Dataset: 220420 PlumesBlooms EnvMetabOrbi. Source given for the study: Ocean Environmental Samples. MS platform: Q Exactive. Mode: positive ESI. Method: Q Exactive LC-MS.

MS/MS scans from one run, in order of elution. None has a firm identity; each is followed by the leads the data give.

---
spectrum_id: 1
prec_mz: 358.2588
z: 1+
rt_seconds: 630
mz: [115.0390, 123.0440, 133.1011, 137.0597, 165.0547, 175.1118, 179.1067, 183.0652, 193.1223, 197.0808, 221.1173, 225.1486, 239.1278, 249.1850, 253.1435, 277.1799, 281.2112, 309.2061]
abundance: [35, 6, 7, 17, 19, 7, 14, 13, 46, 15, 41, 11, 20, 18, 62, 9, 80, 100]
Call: C19H36NO5+; most likely C19H32O5 as [M+NH4]+. No structure assigned. (p = 0.85).
Fragment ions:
- 115.0390: C5H7O3+
- 123.0440: C7H7O2+
- 133.1011: C10H13+
- 137.0597: C8H9O2+
- 165.0547: C9H9O3+
- 175.1118: C12H15O+
- 179.1067: C11H15O2+
- 183.0652: C9H11O4+
- 193.1223: C12H17O2+
- 225.1486: C13H21O3+
- 249.1850: C16H25O2+
- 277.1799: C17H25O3+ (C2H11NO2 lost)
- 281.2112: C17H29O3+ (C2H7NO2 lost)
- 309.2061: C18H29O4+ (CH7NO lost)

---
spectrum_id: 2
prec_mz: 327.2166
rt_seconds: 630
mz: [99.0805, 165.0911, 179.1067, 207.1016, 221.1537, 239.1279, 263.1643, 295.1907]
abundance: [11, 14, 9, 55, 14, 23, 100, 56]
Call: Best ion formula, uncertain: C18H31O5+. (p = 0.75).
Fragment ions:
- 99.0805: C6H11O+
- 165.0911: C10H13O2+
- 179.1067: C11H15O2+
- 221.1537: C14H21O2+
- 239.1279: C13H19O4+ (C5H12O lost)
- 263.1643: C16H23O3+ (C2H8O2 lost)
- 295.1907: C17H27O4+ (CH4O lost)

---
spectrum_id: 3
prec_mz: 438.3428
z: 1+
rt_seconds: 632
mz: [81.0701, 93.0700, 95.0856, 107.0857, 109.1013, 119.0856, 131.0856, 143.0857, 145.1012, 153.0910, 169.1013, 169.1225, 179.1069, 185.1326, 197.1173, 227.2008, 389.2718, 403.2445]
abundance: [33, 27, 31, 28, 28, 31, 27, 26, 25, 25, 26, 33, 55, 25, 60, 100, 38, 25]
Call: C22H48NO7+; most likely C22H44O7 as [M+NH4]+. No structure assigned. This scan alone may not settle the call. (p = 0.88).
Candidates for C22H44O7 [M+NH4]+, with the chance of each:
- 0.32 CCCCCCCCCCCC(=O)OCCOCCOCCOCCOCCO
- 0.68 something else
Fragment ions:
- 81.0701: C6H9+
- 93.0700: C7H9+
- 95.0856: C7H11+
- 107.0857: C8H11+
- 109.1013: C8H13+
- 119.0856: C9H11+
- 131.0856: C10H11+
- 143.0857: C11H11+
- 145.1012: C11H13+
- 153.0910: C9H13O2+
- 169.1013: C13H13+
- 169.1225: C10H17O2+
- 179.1069: C11H15O2+
- 185.1326: C14H17+
- 197.1173: C11H17O3+
- 227.2008: C14H27O2+

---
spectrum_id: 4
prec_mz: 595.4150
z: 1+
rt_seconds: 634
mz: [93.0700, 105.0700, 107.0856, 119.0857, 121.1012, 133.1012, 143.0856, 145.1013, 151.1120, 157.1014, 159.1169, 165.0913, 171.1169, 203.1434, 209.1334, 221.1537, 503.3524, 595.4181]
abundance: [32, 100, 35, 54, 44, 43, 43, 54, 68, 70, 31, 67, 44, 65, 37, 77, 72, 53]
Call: Candidate ion formulas, none certain: C41H55O3+ (96% of fragment height). Top candidate: [M+H]+ of C41H54O3. If C41H55O3+: fragment formulas: 503.3524 C34H47O3+, 221.1537 C14H21O2+, 209.1334 C16H17+, 203.1434 C14H19O+, 171.1169 C13H15+, 165.0913 C10H13O2+, 159.1169 C12H15+, 157.1014 C12H13+, 151.1120 C10H15O+, 145.1013 C11H13+, 143.0856 C11H11+, 133.1012 C10H13+, 121.1012 C9H13+, 119.0857 C9H11+, 107.0856 C8H11+, 105.0700 C8H9+, 93.0700 C7H9+.

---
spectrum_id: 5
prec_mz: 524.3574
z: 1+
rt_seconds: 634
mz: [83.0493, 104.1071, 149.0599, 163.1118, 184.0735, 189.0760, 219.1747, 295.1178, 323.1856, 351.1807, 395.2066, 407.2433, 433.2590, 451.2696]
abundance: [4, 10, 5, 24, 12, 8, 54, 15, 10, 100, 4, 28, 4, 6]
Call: Best ion formula, uncertain: C27H51NNaO7+. Another ion of the same compound would help confirm this.

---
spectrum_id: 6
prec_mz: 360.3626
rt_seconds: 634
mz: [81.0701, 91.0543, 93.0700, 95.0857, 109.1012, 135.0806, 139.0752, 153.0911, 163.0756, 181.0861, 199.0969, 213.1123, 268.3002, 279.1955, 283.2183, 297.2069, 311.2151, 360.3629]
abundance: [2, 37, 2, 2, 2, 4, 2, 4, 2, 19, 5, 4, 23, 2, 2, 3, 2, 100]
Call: [M]+ of C25H46N; probably Cetalkonium, CCCCCCCCCCCCCCCC[N+](C)(C)Cc1ccccc1 or a near isomer. Class: Benzene and substituted derivatives. (p = 0.85).
Candidates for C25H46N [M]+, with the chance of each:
- 0.46 Cetalkonium, CCCCCCCCCCCCCCCC[N+](C)(C)Cc1ccccc1
- 0.54 something else
Fragment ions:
- 81.0701: C6H9+
- 91.0543: C7H7+
- 93.0700: C7H9+
- 95.0857: C7H11+
- 109.1012: C8H13+
- 268.3002: C18H38N+ (C7H8 lost)
- 360.3629: precursor

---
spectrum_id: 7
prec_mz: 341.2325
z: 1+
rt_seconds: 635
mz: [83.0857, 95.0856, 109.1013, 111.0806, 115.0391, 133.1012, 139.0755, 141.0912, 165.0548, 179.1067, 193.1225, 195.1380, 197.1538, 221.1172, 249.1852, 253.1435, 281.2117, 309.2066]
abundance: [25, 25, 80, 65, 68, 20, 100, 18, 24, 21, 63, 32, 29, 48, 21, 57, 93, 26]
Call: C19H33O5+; most likely C19H32O5 as [M+H]+. No structure assigned. (p = 0.74).
Fragment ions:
- 83.0857: C6H11+
- 95.0856: C7H11+
- 109.1013: C8H13+
- 111.0806: C7H11O+
- 115.0391: C5H7O3+
- 133.1012: C10H13+
- 139.0755: C8H11O2+
- 141.0912: C8H13O2+
- 165.0548: C9H9O3+
- 179.1067: C11H15O2+
- 193.1225: C12H17O2+
- 195.1380: C12H19O2+
- 197.1538: C12H21O2+
- 249.1852: C16H25O2+ (C3H8O3 lost)
- 253.1435: C14H21O4+ (C5H12O lost)
- 281.2117: C17H29O3+ (C2H4O2 lost)
- 309.2066: C18H29O4+ (CH4O lost)

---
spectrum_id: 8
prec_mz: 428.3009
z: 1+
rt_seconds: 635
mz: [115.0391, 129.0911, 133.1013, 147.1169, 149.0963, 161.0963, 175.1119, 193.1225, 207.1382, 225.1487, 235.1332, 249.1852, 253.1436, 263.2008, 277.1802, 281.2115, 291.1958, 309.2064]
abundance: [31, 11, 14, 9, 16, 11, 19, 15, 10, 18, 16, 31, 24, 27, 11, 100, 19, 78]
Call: C23H42NO6+; most likely C23H38O6 as [M+NH4]+. No structure assigned. (p = 0.87).
Fragment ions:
- 115.0391: C5H7O3+
- 129.0911: C7H13O2+
- 133.1013: C10H13+
- 147.1169: C11H15+
- 149.0963: C10H13O+
- 161.0963: C11H13O+
- 175.1119: C12H15O+
- 193.1225: C12H17O2+
- 207.1382: C13H19O2+
- 225.1487: C13H21O3+
- 235.1332: C14H19O3+
- 249.1852: C16H25O2+
- 253.1436: C14H21O4+
- 263.2008: C17H27O2+
- 281.2115: C17H29O3+
- 309.2064: C18H29O4+
